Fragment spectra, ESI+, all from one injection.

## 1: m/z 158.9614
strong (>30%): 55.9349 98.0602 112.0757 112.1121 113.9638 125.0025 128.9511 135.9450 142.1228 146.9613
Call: Reads as iron adduct ion (FeC3H5NO3+). Estimated probability 0.97. tR 0.6 min.

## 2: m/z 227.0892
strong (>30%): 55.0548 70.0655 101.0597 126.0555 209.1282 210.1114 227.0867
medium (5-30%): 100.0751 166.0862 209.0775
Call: Small ions: 101.0597 C5H9O2+, 70.0655 C4H8N+. tR 0.7 min.

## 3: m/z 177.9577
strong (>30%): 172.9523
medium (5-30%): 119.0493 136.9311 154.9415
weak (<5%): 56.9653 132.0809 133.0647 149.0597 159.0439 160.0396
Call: Likely inorganic or metal-containing ion. Estimated probability 0.80. tR 0.6 min.

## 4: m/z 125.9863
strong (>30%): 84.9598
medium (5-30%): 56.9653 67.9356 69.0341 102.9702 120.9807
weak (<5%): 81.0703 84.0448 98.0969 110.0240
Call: Reads as calcium adduct ion (CaC3H4NO2+). Estimated probability 0.65. tR 0.7 min.

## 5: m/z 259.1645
strong (>30%): 101.0597 [C5H9O2+] 259.1654 [precursor]
medium (5-30%): 55.0546 [C4H7+] 84.0809 [C5H10N+] 100.0757 [C5H10NO+] 130.0863 [C6H12NO2+] 142.1225 [C8H16NO+] 214.1436 [C11H20NO3+ (loss of CH3NO)]
weak (<5%): 72.0813 [C4H10N+] 112.0758 [C6H10NO+]
Call: The ion is C12H23N2O4+. This scan alone may not settle the call. Estimated probability 0.92. tR 0.6 min.

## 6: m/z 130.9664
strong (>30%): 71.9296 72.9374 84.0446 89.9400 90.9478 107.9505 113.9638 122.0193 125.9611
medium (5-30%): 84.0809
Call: Likely inorganic or metal-containing ion. Estimated probability 0.80. tR 0.7 min.

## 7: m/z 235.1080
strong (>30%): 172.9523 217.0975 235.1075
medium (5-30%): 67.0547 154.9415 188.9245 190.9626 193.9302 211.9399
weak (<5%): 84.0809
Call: Ion formula probably C12H15N2O3+. This scan alone may not settle the call. tR 0.6 min.

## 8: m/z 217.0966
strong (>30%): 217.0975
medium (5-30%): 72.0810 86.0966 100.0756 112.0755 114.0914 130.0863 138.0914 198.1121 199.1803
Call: Ion formula probably C12H13N2O2+. This scan alone may not settle the call. tR 0.6 min.

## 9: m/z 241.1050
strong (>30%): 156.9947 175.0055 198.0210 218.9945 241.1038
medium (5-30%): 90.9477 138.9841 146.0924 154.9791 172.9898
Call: Small ions: 146.0924 C5H12N3O2+. tR 0.7 min.

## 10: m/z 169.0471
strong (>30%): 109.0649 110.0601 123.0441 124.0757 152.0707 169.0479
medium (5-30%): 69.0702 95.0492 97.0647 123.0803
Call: C6H10NaO4+; most likely C6H10O4 as [M+Na]+. No structure assigned. Much of the strong signal is not assigned to this ion. tR 0.7 min.

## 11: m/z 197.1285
strong (>30%): 97.0761 [C5H9N2+] 180.0289 197.1288 [precursor]
medium (5-30%): 84.0445 [C4H6NO+] 86.0602 [C4H8NO+] 86.0966 [C5H12N+] 96.0443 [C5H6NO+] 155.0818 [C7H11N2O2+ (loss of C3H6)] 168.1022 [C9H14NO2+ (loss of CH3N)] 169.0968 [C8H13N2O2+ (loss of C2H4)]
Call: C10H17N2O2+; most likely C10H16N2O2 as [M+H]+. No structure assigned. Estimated probability 0.86. tR 0.7 min.

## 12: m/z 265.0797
strong (>30%): 265.0795 [precursor]
medium (5-30%): 55.0547 [C4H7+] 101.0598 [C5H9O2+] 105.0699 [C8H9+] 128.0706 [C6H10NO2+] 164.1072 165.1015 248.1042 248.1283
weak (<5%): 247.1087
Call: Ion formula probably C10H14N2NaO5+. Another ion of the same compound would help confirm this. Estimated probability 0.67. tR 0.7 min.

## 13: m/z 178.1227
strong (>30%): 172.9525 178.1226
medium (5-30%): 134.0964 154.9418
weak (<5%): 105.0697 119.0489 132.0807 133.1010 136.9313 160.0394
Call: Ion formula probably C11H16NO+. tR 0.7 min.

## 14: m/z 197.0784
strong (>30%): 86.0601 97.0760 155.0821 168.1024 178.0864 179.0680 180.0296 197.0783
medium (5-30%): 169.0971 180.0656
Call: Losses from the precursor: H2O to 179.0680. Small ions: 86.0601 C4H8NO+. tR 0.7 min.

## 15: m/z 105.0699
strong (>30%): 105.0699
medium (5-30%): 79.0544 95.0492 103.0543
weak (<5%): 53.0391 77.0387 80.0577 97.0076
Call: The ion is C8H9+. tR 0.6 min.

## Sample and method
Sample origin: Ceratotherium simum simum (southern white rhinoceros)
Acquired on: Q Exactive
Health: healthy
Latitude and longitude as deposited: 32.88 N, 117.23 W
Sex: female
Material: feces
Extract: methanol-water (1:1)
Setting: zoo
Method: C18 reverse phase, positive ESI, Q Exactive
Dataset: SD Zoo - Rhino fecal samples 2019
Accession: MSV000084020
